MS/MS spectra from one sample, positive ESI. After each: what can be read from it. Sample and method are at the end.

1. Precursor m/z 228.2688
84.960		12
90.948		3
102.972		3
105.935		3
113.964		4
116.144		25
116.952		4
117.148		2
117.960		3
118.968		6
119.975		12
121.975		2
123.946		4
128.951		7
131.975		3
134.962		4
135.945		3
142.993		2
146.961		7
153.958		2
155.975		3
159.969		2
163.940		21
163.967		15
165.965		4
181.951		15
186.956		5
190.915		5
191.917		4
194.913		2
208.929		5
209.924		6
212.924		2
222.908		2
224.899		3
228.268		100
Composition C15H34N+; not identified further. Elutes at 660 s.

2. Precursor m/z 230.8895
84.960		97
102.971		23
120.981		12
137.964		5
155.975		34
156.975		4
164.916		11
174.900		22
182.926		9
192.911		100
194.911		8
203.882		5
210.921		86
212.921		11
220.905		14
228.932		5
Likely inorganic or metal-containing ion. Estimated probability 0.80. Elutes at 660 s.

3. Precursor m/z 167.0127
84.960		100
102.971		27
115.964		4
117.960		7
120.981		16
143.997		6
Likely inorganic or metal-containing ion. Estimated probability 0.80. Elutes at 661 s.

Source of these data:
Sample origin: Homo sapiens
Mass spectrometer: Q Exactive
Study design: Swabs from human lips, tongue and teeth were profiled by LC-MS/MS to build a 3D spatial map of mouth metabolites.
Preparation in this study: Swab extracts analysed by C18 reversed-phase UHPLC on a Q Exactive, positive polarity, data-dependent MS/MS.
Method: C18 RP-UHPLC, Q Exactive, positive mode
Material: mouth swab
Title: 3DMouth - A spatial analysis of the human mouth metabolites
